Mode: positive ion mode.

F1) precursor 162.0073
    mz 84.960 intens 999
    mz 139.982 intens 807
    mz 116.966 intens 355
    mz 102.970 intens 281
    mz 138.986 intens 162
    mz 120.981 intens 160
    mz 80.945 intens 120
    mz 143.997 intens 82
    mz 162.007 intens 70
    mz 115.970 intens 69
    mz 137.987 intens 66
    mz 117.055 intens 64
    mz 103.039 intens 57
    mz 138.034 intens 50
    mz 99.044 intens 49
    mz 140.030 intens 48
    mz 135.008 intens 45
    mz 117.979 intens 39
Likely inorganic or metal-containing ion. Observed at 2.4 min.

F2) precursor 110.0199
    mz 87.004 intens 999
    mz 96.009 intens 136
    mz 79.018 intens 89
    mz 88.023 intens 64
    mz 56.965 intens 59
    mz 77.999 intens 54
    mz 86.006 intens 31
Probably not a sample metabolite as such: magnesium adduct ion, MgC2H4N3O+. This scan alone may not settle the call. Observed at 2.4 min.

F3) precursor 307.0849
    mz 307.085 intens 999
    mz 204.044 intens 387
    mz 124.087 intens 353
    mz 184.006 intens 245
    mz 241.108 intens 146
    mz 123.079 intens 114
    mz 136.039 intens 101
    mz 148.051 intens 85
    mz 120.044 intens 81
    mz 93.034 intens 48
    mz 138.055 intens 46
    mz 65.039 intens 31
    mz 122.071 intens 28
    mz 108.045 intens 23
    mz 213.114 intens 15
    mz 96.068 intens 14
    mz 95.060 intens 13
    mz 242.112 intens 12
[M+H]+ of C13H14N4O3S, probably Cc1cc(C)nc(NS(=O)(=O)c2ccc(NC=O)cc2)n1. Class: Benzene and substituted derivatives. Observed at 2.3 min.
Peaks: m/z 307.085 C13H15N4O3S+ (precursor); m/z 241.108 C13H13N4O+ (H2O2S lost); m/z 204.044 C6H10N3O3S+; m/z 184.006 C7H6NO3S+ (*S(=O)(=O)c1ccc(NC=O)cc1); m/z 148.051 C7H6N3O+; m/z 138.055 C7H8NO2+; m/z 136.039 C7H6NO2+; m/z 124.087 C6H10N3+ (*Nc1nc(C)cc(C)n1); m/z 123.079 C6H9N3+•; m/z 122.071 C6H8N3+ (*Nc1nc(C)cc(C)n1); m/z 120.044 C7H6NO+ (*c1ccc(NC=O)cc1); m/z 108.045 C6H6NO+; m/z 93.034 C6H5O+; m/z 65.039 C5H5+
Ranked candidates for C13H14N4O3S [M+H]+: Cc1cc(C)nc(NS(=O)(=O)c2ccc(NC=O)cc2)n1: 0.73; not listed: 0.27

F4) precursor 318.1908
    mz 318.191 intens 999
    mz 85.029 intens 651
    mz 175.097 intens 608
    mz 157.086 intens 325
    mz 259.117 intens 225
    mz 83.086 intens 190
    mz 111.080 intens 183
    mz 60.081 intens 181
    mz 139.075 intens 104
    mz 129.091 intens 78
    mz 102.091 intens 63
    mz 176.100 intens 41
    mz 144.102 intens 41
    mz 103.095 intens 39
Tentatively the lipid CAR 8:1;O2 (C15H27NO6, [M+H]+). Observed at 2.3 min.
Peaks: m/z 318.191 C15H28NO6+ (precursor); m/z 259.117 C12H19O6+ (C3H9N lost); m/z 175.097 C8H15O4+; m/z 157.086 C8H13O3+; m/z 144.102 C7H14NO2+; m/z 139.075 C8H11O2+; m/z 129.091 C7H13O2+; m/z 111.080 C7H11O+; m/z 102.091 C5H12NO+; m/z 85.029 C4H5O2+; m/z 83.086 C6H11+; m/z 60.081 C3H10N+

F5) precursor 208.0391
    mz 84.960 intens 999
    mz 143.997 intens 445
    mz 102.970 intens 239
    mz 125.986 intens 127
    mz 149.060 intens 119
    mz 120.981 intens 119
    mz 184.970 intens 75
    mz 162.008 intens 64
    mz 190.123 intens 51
Probably not a sample metabolite as such: calcium adduct ion, CaC7H10N3O2+. Observed at 2.5 min.

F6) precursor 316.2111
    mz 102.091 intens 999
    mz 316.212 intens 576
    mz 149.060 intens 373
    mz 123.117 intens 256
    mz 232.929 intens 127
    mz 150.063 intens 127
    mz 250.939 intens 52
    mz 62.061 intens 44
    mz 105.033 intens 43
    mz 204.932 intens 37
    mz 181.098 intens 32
C16H30NO5+; most likely C16H29NO5 as [M+H]+. No structure assigned. Class: Fatty Acyls. Observed at 2.4 min.
Peaks: m/z 316.212 C16H30NO5+ (precursor); m/z 149.060 C9H9O2+; m/z 123.117 C9H15+; m/z 105.033 C7H5O+; m/z 102.091 C5H12NO+; m/z 62.061 C2H8NO+
Ranked candidates for C16H29NO5 [M+H]+: COC(=O)CCC(=O)OCCN1C(C)(C)CC(O)CC1(C)C: 0.21; COC(=O)CCC(=O)OC1CC(C)(C)N(CCO)C(C)(C)C1 (in silico): 0.06; not listed: 0.73

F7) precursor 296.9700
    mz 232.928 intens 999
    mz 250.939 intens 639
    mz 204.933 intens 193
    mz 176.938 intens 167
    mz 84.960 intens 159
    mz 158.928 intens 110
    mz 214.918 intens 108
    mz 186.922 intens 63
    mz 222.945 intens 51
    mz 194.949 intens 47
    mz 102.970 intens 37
Likely inorganic or metal-containing ion. Observed at 2.3 min.

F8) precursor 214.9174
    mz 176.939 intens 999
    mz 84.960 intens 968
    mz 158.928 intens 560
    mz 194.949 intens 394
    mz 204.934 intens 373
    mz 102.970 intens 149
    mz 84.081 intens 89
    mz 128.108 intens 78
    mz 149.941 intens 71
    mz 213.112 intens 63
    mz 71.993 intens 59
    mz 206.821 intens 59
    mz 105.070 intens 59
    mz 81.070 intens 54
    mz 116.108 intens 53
Likely inorganic or metal-containing ion. Observed at 2.4 min.

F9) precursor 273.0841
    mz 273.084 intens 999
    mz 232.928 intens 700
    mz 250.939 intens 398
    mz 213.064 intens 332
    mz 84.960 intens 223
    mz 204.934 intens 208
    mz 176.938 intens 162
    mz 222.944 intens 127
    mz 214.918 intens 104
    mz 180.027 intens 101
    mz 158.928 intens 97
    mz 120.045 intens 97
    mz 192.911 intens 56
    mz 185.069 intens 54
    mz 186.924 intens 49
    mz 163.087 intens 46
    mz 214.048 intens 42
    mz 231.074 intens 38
The ion is C12H14N2NaO4+. Another ion of the same compound would help confirm this. Much of the strong signal is not assigned to this ion. Observed at 2.5 min.

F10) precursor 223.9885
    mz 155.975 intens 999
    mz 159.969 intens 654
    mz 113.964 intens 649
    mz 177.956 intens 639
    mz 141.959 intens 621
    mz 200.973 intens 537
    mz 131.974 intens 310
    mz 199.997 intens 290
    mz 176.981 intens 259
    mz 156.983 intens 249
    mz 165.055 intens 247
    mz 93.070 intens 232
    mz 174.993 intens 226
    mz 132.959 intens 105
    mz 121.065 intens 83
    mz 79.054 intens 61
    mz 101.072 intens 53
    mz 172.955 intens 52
Likely inorganic or metal-containing ion. Observed at 2.5 min.

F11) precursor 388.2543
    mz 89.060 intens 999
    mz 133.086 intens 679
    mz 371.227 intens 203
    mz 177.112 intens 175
[M+NH4]+ of C16H34O9, probably Octaethylene glycol, OCCOCCOCCOCCOCCOCCOCCOCCO. Class: Organooxygen compounds. Observed at 2.5 min.
Peaks: m/z 371.227 C16H35O9+ (NH3 lost); m/z 177.112 C8H17O4+ (*CCOCCOCCOCCO); m/z 133.086 C6H13O3+ (*CCOCCOCCO); m/z 89.060 C4H9O2+ (*CCOCCO)
Ranked candidates for C16H34O9 [M+NH4]+: Octaethylene glycol, OCCOCCOCCOCCOCCOCCOCCOCCO: 0.73; not listed: 0.27

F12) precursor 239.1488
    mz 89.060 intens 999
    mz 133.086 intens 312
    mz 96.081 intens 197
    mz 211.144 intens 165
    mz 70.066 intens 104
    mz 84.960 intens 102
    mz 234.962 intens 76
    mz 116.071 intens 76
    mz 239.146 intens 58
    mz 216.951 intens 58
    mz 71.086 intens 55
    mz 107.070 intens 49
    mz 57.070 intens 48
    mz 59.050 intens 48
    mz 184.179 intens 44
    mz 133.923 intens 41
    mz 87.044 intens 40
Fragments with one fitting formula: 133.086 C6H13O3+, 116.071 C5H10NO2+, 96.081 C6H10N+, 89.060 C4H9O2+, 71.086 C5H11+, 70.066 C4H8N+. Commonly read as 133.086 (polyethylene glycol unit), 89.060 (polyethylene glycol unit), though other structures fit. Observed at 2.5 min.

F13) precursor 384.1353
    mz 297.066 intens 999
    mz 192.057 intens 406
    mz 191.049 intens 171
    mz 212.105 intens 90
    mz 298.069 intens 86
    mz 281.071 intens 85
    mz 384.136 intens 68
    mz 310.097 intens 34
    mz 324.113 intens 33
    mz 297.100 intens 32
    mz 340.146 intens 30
Tentative formulas, best first: C20H19FN3O4+ (77% of fragment height). Observed at 2.2 min.

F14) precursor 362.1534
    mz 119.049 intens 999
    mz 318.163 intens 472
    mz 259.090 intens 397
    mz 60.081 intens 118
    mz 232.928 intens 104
Mass differences fit CO2 to 318.163. Tentative formulas, best first: C18H24N3O3S+ (79% of fragment height). The first would be C18H23N3O3S as [M+H]+. Under C18H24N3O3S+: fragment formulas: 318.163 C17H24N3OS+, 259.090 C14H15N2OS+, 119.049 C8H7O+, 60.081 C3H10N+. Observed at 2.2 min.

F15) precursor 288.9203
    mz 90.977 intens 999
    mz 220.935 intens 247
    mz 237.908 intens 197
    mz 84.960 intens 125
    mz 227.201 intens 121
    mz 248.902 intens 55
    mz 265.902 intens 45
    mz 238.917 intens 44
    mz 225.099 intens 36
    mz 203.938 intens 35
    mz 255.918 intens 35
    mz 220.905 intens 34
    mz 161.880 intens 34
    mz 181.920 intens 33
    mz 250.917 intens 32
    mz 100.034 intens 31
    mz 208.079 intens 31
Likely inorganic or metal-containing ion. Observed at 2.2 min.

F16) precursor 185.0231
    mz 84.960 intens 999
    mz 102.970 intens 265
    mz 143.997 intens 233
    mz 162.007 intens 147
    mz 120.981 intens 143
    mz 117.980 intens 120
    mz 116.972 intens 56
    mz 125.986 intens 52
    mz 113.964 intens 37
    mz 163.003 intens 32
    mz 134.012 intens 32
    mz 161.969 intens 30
Probably not a sample metabolite as such: calcium adduct ion, CaC5H9N2O3+. Observed at 2.4 min.

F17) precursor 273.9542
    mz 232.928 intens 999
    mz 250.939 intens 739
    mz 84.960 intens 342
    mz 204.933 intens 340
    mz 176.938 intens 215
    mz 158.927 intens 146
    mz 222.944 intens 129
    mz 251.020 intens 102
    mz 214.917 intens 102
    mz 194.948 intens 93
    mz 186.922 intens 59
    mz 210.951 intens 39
Likely inorganic or metal-containing ion. Observed at 2.4 min.

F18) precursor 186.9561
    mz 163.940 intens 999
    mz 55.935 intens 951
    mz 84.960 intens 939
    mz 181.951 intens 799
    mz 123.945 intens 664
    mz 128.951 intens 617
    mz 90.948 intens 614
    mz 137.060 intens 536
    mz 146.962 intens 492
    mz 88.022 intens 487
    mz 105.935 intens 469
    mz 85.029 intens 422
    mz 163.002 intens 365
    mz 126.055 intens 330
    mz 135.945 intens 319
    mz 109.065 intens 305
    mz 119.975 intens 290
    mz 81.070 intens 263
Likely inorganic or metal-containing ion. Observed at 2.3 min.

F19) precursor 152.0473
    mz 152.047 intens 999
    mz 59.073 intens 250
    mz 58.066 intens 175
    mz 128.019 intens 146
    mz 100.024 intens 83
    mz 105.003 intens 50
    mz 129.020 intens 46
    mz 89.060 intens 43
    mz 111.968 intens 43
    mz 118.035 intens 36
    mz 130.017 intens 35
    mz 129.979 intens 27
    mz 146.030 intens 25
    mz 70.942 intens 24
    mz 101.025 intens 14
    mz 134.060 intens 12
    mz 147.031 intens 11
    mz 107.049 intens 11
Fragments with one fitting formula: 89.060 C4H9O2+, 58.066 C3H8N+. Commonly read as 89.060 (polyethylene glycol unit), though other structures fit. Observed at 2.2 min.

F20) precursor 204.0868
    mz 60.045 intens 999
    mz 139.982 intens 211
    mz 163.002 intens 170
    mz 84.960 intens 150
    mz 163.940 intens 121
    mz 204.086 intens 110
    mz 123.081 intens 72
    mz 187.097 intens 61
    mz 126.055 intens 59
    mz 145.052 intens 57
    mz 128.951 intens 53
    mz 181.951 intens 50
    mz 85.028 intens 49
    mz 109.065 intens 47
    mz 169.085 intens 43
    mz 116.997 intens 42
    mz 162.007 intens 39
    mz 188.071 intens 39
Ion formula probably C8H14NO5+. This spectrum alone may not be enough to confirm it. Observed at 2.2 min.
Peaks: m/z 204.086 C8H14NO5+ (precursor); m/z 126.055 C6H8NO2+ (C2H6O3 lost); m/z 109.065 C7H9O+ (CH5NO4 lost); m/z 85.028 C4H5O2+; m/z 60.045 C2H6NO+
Ranked candidates: N-Acetyl-glucopyranosylamine, CC(=O)NC1OC(CO)C(O)C(O)C1O as [M+H-H2O]+: 0.07; CC(=O)NC1=CC(O)C(O)C(CO)O1 as [M+H]+: 0.04; not listed: 0.89

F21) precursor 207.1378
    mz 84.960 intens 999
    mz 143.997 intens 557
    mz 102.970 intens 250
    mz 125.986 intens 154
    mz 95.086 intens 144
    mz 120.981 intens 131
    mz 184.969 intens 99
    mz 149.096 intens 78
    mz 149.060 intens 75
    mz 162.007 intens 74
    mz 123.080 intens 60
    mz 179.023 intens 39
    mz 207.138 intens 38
The ion is C13H19O2+. This scan alone may not settle the call. Much of the strong signal is not assigned to this ion. Observed at 2.4 min.

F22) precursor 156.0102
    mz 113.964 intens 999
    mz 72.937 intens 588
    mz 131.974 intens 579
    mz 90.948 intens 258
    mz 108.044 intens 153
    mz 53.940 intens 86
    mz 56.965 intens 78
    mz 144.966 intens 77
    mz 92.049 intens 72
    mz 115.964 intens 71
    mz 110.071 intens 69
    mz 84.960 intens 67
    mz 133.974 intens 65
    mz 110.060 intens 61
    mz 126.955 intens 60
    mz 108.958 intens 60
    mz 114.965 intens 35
Likely inorganic or metal-containing ion. Observed at 2.3 min.

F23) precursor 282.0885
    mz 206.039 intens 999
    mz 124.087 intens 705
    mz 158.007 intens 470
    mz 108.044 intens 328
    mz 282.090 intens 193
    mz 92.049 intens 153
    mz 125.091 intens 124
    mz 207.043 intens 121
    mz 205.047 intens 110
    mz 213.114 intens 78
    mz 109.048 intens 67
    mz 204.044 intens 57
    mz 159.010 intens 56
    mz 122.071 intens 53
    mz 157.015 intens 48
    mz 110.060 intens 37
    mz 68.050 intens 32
Fragments with one fitting formula: 124.087 C6H10N3+, 108.044 C6H6NO+, 92.049 C6H6N+. Observed at 2.3 min.

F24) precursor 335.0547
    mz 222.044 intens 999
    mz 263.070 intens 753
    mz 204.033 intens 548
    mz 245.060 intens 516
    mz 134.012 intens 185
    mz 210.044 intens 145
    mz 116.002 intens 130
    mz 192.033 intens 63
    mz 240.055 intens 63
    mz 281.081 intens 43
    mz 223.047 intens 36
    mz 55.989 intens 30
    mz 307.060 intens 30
Probably not a sample metabolite as such: calcium adduct ion, CaC13H15N2O6+. Observed at 2.5 min.

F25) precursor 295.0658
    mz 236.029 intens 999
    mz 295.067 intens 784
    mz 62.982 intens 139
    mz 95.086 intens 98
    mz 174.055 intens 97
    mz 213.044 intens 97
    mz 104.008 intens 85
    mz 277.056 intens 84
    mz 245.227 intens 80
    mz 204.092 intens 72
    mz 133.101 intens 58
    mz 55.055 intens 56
Fragments with one fitting formula: 55.055 C4H7+. Tentative formulas, best first: C14H16ClN2OS+ (61% of fragment height). Observed at 2.5 min.
